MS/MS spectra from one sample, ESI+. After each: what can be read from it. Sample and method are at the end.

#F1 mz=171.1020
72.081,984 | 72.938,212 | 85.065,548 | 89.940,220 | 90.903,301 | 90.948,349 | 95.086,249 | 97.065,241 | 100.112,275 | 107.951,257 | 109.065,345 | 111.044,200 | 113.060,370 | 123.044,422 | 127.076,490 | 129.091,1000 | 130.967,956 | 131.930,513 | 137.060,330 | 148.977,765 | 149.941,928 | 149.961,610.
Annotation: Tentative composition C9H15O3+. Much of the strong signal is not assigned to this ion. Eluted at 1.1 min.

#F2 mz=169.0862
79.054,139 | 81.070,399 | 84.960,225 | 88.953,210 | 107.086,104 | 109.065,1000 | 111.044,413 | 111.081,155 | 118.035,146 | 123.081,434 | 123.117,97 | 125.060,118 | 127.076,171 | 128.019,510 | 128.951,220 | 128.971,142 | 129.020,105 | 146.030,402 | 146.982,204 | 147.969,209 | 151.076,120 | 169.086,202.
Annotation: Likely formula C9H12O3 ([M+H]+, ion C9H13O3+). Estimated probability 0.87. Eluted at 0.9 min.
Ranked candidates for C9H12O3 [M+H]+: 3,5-dimethyl-5-(2-oxopropyl)furan-2-one, CC(=O)CC1(C)C=C(C)C(=O)O1 0.19; 3-methyl-2-(3-oxobutyl)-2H-furan-5-one, CC(=O)CCC1OC(=O)C=C1C 0.08; CC(=O)CCC1=C(C)COC1=O (in silico) 0.07; CC(=O)CC1OC(=O)C(C)=C1C (in silico) 0.03; other 0.63
Peaks: 79.054: C6H7+ loss of C3H6O3; 81.070: C6H9+ loss of C3H4O3; 107.086: C8H11+ loss of CH2O3; 109.065: C7H9O+ loss of C2H4O2; 111.044: C6H7O2+ loss of C3H6O; 111.081: C7H11O+ loss of C2H2O2; 123.081: C8H11O+ loss of CH2O2; 125.060: C7H9O2+ loss of C2H4O; 127.076: C7H11O2+ loss of C2H2O; 151.076: C9H11O2+ loss of H2O; 169.086: C9H13O3+ (precursor)

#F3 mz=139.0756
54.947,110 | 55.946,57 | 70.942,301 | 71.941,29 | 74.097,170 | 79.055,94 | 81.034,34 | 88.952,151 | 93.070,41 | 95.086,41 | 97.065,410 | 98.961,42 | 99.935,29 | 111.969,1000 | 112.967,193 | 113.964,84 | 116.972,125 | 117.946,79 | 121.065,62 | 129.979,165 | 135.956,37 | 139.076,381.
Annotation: Tentative composition C8H11O2+. Much of the strong signal is not assigned to this ion. Eluted at 0.9 min.

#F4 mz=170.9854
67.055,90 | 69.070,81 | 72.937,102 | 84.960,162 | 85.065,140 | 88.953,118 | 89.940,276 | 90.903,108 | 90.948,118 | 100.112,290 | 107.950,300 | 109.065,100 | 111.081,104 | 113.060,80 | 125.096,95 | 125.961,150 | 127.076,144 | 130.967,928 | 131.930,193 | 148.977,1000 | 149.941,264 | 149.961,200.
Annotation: Likely inorganic or metal-containing ion. Estimated probability 0.80. Eluted at 1.0 min.

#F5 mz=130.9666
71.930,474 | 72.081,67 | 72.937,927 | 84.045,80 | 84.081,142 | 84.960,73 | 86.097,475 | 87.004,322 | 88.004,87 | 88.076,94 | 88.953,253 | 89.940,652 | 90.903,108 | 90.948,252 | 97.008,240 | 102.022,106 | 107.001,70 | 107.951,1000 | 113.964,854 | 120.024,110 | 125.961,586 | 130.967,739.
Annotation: Reads as iron adduct ion (FeC2H5NO2+). Estimated probability 0.97. Eluted at 1.0 min.

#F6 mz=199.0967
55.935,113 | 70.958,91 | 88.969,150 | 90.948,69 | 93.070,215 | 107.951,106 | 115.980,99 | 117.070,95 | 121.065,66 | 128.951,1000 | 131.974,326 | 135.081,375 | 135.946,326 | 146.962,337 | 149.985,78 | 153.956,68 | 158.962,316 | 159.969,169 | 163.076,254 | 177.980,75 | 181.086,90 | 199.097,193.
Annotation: Likely formula C10H14O4 ([M+H]+, ion C10H15O4+). Much of the strong signal is not assigned to this ion. Eluted at 1.1 min.

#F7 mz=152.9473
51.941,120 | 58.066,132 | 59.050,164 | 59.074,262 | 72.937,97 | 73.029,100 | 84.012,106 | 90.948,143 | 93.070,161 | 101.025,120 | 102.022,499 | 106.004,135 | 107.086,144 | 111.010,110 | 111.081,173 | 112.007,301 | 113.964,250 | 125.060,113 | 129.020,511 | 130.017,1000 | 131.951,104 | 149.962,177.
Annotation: Not annotated. Eluted at 0.9 min.

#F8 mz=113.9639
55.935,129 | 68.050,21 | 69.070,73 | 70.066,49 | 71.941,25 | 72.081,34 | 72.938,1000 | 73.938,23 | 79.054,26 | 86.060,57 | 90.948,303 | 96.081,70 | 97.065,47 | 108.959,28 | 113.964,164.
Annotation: Reads as iron adduct ion (FeC2H4NO+). Estimated probability 0.97. Eluted at 0.9 min.

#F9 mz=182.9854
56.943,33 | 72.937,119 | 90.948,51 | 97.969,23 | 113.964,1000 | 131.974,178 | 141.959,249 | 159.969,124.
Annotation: Likely inorganic or metal-containing ion. Estimated probability 0.80. Eluted at 1.1 min.

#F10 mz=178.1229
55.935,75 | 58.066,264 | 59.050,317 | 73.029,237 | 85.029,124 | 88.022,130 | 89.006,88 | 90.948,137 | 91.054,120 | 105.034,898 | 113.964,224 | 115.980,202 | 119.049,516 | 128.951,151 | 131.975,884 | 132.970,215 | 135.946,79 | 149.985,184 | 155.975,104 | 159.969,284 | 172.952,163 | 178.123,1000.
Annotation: Tentative composition C11H16NO+. Eluted at 1.1 min.

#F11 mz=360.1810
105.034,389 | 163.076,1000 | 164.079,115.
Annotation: Tentatively Di(propylene glycol) dibenzoate, CC(COCC(C)OC(=O)c1ccccc1)OC(=O)c1ccccc1 (C20H22O5, [M+NH4]+). Likely class: Benzene and substituted derivatives. Estimated probability 0.63. Eluted at 0.9 min.
Ranked candidates for C20H22O5 [M+NH4]+: Di(propylene glycol) dibenzoate, CC(COCC(C)OC(=O)c1ccccc1)OC(=O)c1ccccc1 0.63; 2-(2-benzoyloxypropoxy)propyl benzoate, CC(COC(=O)c1ccccc1)OCC(C)OC(=O)c1ccccc1 0.14; 2-(1-benzoyloxypropan-2-yloxy)propyl benzoate, CC(COC(=O)c1ccccc1)OC(C)COC(=O)c1ccccc1 0.06; 3-(3-benzoyloxypropoxy)propyl benzoate, O=C(OCCCOCCCOC(=O)c1ccccc1)c1ccccc1 0.04; other 0.13
Peaks: 105.034: C7H5O+; 163.076: C10H11O2+

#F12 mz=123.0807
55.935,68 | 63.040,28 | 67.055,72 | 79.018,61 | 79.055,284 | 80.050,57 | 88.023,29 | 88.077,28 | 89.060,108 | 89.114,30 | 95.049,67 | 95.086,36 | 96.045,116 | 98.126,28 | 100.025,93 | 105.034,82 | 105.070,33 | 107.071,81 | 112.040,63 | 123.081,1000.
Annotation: Likely formula C8H10O ([M+H]+, ion C8H11O+). Eluted at 1.1 min.

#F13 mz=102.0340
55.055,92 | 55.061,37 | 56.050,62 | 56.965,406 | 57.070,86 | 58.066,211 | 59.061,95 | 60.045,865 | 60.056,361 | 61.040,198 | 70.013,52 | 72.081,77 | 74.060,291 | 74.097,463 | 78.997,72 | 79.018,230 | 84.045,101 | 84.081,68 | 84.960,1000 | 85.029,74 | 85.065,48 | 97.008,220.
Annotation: Unknown. Eluted at 1.1 min.

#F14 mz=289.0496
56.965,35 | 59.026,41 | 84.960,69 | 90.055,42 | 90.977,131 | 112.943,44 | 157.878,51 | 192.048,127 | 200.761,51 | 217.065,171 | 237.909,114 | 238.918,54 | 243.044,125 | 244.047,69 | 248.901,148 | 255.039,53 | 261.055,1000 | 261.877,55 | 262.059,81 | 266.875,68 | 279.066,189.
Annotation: Likely formula C10H9NO6S ([M+NH4]+, ion C10H13N2O6S+). A better scan would help confirm this. Estimated probability 0.75. Eluted at 1.0 min.
Ranked candidates for C10H9NO6S [M+NH4]+: O=C(O)Cc1c[nH]c2ccc(OS(=O)(=O)O)cc12 0.43; other 0.57
Peaks: 90.055: C3H8NO2+; 217.065: C8H13N2O3S+ loss of C2O3; 243.044: C9H11N2O4S+ loss of CH2O2; 261.055: C9H13N2O5S+ loss of CO

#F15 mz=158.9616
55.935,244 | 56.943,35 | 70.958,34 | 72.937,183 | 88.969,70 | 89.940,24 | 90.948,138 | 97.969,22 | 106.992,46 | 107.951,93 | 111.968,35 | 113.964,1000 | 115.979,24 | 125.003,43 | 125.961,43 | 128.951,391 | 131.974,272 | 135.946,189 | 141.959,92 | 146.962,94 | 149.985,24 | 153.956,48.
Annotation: Likely inorganic or metal-containing ion. Estimated probability 0.80. Eluted at 1.0 min.

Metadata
Species: Mus musculus
Acquired on: Q Exactive
Run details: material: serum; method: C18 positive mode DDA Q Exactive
Dataset: Maternal Infant Mouse Antibiotics
Tags: antibiotics, milk
